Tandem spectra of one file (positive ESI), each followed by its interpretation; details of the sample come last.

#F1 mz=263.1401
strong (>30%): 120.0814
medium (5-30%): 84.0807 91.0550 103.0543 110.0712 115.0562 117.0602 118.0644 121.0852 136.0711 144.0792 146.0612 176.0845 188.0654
Low-mass fragments fit 118.0644 C8H8N+, 103.0543 C8H7+, 84.0807 C5H10N+. Commonly read as 84.0807 (lysine or pipecolate immonium), though other structures fit. Formula: undetermined. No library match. It comes off at 3.0 min.

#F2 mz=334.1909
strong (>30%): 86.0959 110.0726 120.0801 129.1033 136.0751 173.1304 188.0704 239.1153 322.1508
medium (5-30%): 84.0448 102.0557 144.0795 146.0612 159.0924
Low-mass fragments fit 120.0801 C8H10N+, 86.0959 C5H12N+, 84.0448 C4H6NO+. Commonly read as 120.0801 (phenylalanine immonium), 86.0959 (leucine or isoleucine immonium), 84.0448 (glutamate or glutamine fragment), though other structures fit. Formula: undetermined. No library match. It comes off at 3.0 min.

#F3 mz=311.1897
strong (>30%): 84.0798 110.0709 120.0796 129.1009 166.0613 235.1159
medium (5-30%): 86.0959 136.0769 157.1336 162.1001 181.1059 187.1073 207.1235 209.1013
Low-mass fragments fit 157.1336 C8H17N2O+, 110.0709 C5H8N3+, 86.0959 C5H12N+. Commonly read as 110.0709 (histidine immonium), 86.0959 (leucine or isoleucine immonium), though other structures fit. Formula: undetermined. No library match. It comes off at 3.0 min.

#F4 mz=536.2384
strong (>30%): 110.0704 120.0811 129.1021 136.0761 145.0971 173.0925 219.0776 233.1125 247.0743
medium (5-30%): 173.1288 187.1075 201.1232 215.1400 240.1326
Low-mass fragments fit 145.0971 C6H13N2O2+, 136.0761 C8H10NO+, 129.1021 C6H13N2O+, 120.0811 C8H10N+, 110.0704 C5H8N3+. Commonly read as 136.0761 (tyrosine immonium), 120.0811 (phenylalanine immonium), 110.0704 (histidine immonium), though other structures fit. Formula: undetermined. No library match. It comes off at 3.0 min.

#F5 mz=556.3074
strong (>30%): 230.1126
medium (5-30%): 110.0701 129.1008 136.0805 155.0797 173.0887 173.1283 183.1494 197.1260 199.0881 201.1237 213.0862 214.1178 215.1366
Low-mass fragments fit 173.1283 C8H17N2O2+. Formula: undetermined. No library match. It comes off at 3.0 min.

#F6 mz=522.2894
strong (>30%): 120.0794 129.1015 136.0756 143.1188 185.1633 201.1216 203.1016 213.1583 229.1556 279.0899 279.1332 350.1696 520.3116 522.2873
Low-mass fragments fit 136.0756 C8H10NO+. Commonly read as 136.0756 (tyrosine immonium), though other structures fit. Formula: undetermined. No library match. It comes off at 3.1 min.

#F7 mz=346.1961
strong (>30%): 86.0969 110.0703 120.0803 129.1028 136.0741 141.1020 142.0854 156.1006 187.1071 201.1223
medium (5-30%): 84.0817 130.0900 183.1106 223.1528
C15H28N3O6+; most likely C15H27N3O6 as [M+H]+. No structure assigned. A better scan would help confirm this. It comes off at 3.1 min.
Annotated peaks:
223.1528 C10H23O5+
201.1223 C9H17N2O3+
187.1071 C8H15N2O3+
142.0854 C7H12NO2+
141.1020 C7H13N2O+
129.1028 C6H13N2O+
120.0803 C8H10N+
110.0703 C5H8N3+
86.0969 C5H12N+
Candidates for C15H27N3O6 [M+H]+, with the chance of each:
Asp-Ile-Val, CCC(C)C(NC(=O)C(N)CC(=O)O)C(=O)NC(C(=O)O)C(C)C 0.13
Asp-Leu-Val, CC(C)CC(NC(=O)C(N)CC(=O)O)C(=O)NC(C(=O)O)C(C)C 0.11
not listed 0.76

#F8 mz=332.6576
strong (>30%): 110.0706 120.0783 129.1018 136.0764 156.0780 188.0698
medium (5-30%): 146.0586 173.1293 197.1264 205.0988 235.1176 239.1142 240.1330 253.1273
Low-mass fragments fit 129.1018 C6H13N2O+, 110.0706 C5H8N3+. Commonly read as 110.0706 (histidine immonium), though other structures fit. Formula: undetermined. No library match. It comes off at 3.1 min.

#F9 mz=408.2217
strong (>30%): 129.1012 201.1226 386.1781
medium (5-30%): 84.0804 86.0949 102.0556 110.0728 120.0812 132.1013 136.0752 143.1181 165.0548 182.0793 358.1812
Low-mass fragments fit 143.1181 C7H15N2O+, 120.0812 C8H10N+, 84.0804 C5H10N+. Commonly read as 120.0812 (phenylalanine immonium), though other structures fit. Formula: undetermined. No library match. It comes off at 3.1 min.

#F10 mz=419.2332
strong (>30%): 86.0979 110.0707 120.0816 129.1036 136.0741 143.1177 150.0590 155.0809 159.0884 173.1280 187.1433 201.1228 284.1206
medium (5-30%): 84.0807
Low-mass fragments fit 143.1177 C7H15N2O+, 110.0707 C5H8N3+, 84.0807 C5H10N+. Commonly read as 110.0707 (histidine immonium), 84.0807 (lysine or pipecolate immonium), though other structures fit. Formula: undetermined. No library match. It comes off at 3.1 min.

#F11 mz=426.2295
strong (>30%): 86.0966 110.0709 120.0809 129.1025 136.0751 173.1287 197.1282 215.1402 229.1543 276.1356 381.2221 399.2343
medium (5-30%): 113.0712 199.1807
Low-mass fragments fit 129.1025 C6H13N2O+, 120.0809 C8H10N+, 113.0712 C5H9N2O+, 110.0709 C5H8N3+, 86.0966 C5H12N+. Commonly read as 120.0809 (phenylalanine immonium), 110.0709 (histidine immonium), 86.0966 (leucine or isoleucine immonium), though other structures fit. Formula: undetermined. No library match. It comes off at 3.1 min.

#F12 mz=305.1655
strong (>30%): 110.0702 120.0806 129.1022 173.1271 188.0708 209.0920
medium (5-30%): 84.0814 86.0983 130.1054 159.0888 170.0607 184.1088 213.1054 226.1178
Low-mass fragments fit 129.1022 C6H13N2O+, 120.0806 C8H10N+. Commonly read as 120.0806 (phenylalanine immonium), though other structures fit. Formula: undetermined. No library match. It comes off at 3.1 min.

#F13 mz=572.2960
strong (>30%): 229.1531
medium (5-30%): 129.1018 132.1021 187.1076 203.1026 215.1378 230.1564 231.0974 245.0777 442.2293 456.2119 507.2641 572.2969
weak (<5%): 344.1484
Low-mass fragments fit 132.1021 C6H14NO2+, 129.1018 C6H13N2O+. Formula: undetermined. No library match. It comes off at 3.2 min.

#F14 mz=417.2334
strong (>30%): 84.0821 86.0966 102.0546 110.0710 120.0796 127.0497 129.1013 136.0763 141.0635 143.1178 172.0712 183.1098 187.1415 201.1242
Low-mass fragments fit 172.0712 C6H10N3O3+, 143.1178 C7H15N2O+, 127.0497 C5H7N2O2+, 110.0710 C5H8N3+, 102.0546 C4H8NO2+, 86.0966 C5H12N+. Commonly read as 110.0710 (histidine immonium), 86.0966 (leucine or isoleucine immonium), though other structures fit. Formula: undetermined. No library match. It comes off at 3.2 min.

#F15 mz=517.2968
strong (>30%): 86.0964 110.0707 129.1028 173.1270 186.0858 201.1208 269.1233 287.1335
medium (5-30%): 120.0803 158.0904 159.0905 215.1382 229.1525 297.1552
C22H41N6O8+; most likely C22H40N6O8 as [M+H]+. No structure assigned. A better scan would help confirm this. It comes off at 3.2 min.
Annotated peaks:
287.1335 C11H19N4O5+
215.1382 C10H19N2O3+
159.0905 C10H11N2+
129.1028 C6H13N2O+
120.0803 C8H10N+
110.0707 C5H8N3+
86.0964 C5H12N+

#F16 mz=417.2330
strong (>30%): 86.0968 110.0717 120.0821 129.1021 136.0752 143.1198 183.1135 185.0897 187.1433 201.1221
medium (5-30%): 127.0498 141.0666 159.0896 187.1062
Low-mass fragments fit 136.0752 C8H10NO+, 129.1021 C6H13N2O+, 127.0498 C5H7N2O2+, 86.0968 C5H12N+. Commonly read as 136.0752 (tyrosine immonium), 86.0968 (leucine or isoleucine immonium), though other structures fit. Formula: undetermined. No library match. It comes off at 3.2 min.

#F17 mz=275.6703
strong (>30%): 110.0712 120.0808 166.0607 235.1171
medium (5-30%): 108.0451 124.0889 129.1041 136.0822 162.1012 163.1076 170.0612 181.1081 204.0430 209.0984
Formula: undetermined. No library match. It comes off at 3.2 min.

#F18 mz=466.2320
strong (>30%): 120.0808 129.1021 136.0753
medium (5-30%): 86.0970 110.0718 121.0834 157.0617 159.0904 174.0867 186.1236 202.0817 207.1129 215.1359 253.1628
Low-mass fragments fit 174.0867 C6H12N3O3+, 136.0753 C8H10NO+, 129.1021 C6H13N2O+, 120.0808 C8H10N+, 86.0970 C5H12N+. Commonly read as 136.0753 (tyrosine immonium), 120.0808 (phenylalanine immonium), 86.0970 (leucine or isoleucine immonium), though other structures fit. Formula: undetermined. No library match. It comes off at 3.2 min.

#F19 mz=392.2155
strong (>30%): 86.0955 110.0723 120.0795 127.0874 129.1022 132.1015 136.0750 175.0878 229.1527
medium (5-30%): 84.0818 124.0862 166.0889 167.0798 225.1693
Tentative composition C20H30N3O5+. A better scan would help confirm this. It comes off at 3.2 min.

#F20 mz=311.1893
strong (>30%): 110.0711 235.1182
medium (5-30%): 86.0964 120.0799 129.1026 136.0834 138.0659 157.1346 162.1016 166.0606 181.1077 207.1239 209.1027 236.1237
Low-mass fragments fit 162.1016 C9H12N3+, 138.0659 C6H8N3O+, 129.1026 C6H13N2O+, 120.0799 C8H10N+, 110.0711 C5H8N3+, 86.0964 C5H12N+. Commonly read as 120.0799 (phenylalanine immonium), 110.0711 (histidine immonium), 86.0964 (leucine or isoleucine immonium), though other structures fit. Formula: undetermined. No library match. It comes off at 3.2 min.

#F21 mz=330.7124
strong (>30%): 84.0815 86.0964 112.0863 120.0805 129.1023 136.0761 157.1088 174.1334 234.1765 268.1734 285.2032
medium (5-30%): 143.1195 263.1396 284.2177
Low-mass fragments fit 129.1023 C6H13N2O+, 120.0805 C8H10N+, 112.0863 C5H10N3+, 86.0964 C5H12N+. Commonly read as 120.0805 (phenylalanine immonium), 86.0964 (leucine or isoleucine immonium), though other structures fit. Formula: undetermined. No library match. It comes off at 3.2 min.

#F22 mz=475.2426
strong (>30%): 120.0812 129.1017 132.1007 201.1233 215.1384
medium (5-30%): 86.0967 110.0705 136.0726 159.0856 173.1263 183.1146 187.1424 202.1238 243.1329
Tentative composition C25H35N2O7+. It comes off at 3.3 min.
Annotated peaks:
243.1329 C11H19N2O4+
215.1384 C10H19N2O3+
201.1233 C9H17N2O3+
132.1007 C6H14NO2+
129.1017 C6H13N2O+
120.0812 C8H10N+
86.0967 C5H12N+

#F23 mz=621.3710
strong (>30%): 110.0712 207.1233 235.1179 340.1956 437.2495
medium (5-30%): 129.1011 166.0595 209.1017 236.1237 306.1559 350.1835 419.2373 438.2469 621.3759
C29H49N8O7+; most likely C29H48N8O7 as [M+H]+. No structure assigned. It comes off at 3.3 min.
Annotated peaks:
621.3759 precursor
437.2495 C20H33N6O5+
419.2373 C17H33N5O7+•
350.1835 C18H26N2O5+•
306.1559 C14H20N5O3+
209.1017 C8H17O6+
110.0712 C5H8N3+

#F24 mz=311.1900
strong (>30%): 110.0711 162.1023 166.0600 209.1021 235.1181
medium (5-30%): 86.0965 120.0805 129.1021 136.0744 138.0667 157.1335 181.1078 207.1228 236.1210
Low-mass fragments fit 162.1023 C9H12N3+, 157.1335 C8H17N2O+, 129.1021 C6H13N2O+, 120.0805 C8H10N+, 110.0711 C5H8N3+, 86.0965 C5H12N+. Commonly read as 110.0711 (histidine immonium), 86.0965 (leucine or isoleucine immonium), though other structures fit. Formula: undetermined. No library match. It comes off at 3.3 min.

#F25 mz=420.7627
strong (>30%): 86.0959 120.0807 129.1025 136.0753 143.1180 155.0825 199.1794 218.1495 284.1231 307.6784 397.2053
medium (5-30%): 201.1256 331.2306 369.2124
Low-mass fragments fit 143.1180 C7H15N2O+, 136.0753 C8H10NO+, 129.1025 C6H13N2O+, 120.0807 C8H10N+, 86.0959 C5H12N+. Commonly read as 136.0753 (tyrosine immonium), 120.0807 (phenylalanine immonium), 86.0959 (leucine or isoleucine immonium), though other structures fit. Formula: undetermined. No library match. It comes off at 3.3 min.

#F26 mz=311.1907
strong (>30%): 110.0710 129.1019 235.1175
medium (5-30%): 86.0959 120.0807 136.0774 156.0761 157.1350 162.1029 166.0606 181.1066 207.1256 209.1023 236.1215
Low-mass fragments fit 129.1019 C6H13N2O+, 120.0807 C8H10N+, 110.0710 C5H8N3+, 86.0959 C5H12N+. Commonly read as 120.0807 (phenylalanine immonium), 110.0710 (histidine immonium), 86.0959 (leucine or isoleucine immonium), though other structures fit. Formula: undetermined. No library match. It comes off at 3.3 min.

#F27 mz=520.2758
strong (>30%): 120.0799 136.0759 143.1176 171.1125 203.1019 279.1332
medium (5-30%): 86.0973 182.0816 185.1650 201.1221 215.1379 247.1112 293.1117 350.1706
Tentative composition C25H38N5O7+. A better scan would help confirm this. It comes off at 3.4 min.
Annotated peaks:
350.1706 C17H24N3O5+
293.1117 C14H17N2O5+
279.1332 C14H19N2O4+
247.1112 C18H15O+
215.1379 C10H19N2O3+
203.1019 C8H15N2O4+
201.1221 C9H17N2O3+
185.1650 C10H21N2O+
182.0816 C9H12NO3+
171.1125 C8H15N2O2+
143.1176 C7H15N2O+
136.0759 C8H10NO+
120.0799 C8H10N+
86.0973 C5H12N+

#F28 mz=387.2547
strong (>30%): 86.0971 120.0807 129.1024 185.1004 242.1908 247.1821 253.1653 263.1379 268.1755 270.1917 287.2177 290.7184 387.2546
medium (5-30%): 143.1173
Low-mass fragments fit 129.1024 C6H13N2O+, 120.0807 C8H10N+. Commonly read as 120.0807 (phenylalanine immonium), though other structures fit. Formula: undetermined. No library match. It comes off at 3.4 min.

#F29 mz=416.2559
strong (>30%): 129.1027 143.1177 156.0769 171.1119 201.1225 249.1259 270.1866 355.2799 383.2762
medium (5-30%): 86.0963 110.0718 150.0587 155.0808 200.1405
Low-mass fragments fit 143.1177 C7H15N2O+, 129.1027 C6H13N2O+, 86.0963 C5H12N+. Commonly read as 86.0963 (leucine or isoleucine immonium), though other structures fit. Formula: undetermined. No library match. It comes off at 3.4 min.

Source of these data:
Sample origin: Homo sapiens
Mass spectrometer: maXis
Preparation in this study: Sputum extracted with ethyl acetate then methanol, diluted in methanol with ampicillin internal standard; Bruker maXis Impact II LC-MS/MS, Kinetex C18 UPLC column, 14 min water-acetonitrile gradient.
This injection: material: sputum; clinical group: cystic fibrosis; extract: ethyl acetate and methanol; method: Bruker maXis Impact II, C18 reversed-phase LC-MS/MS
Title: Longitudinal CF Sputum Samples
Keywords: Cystic Fibrosis
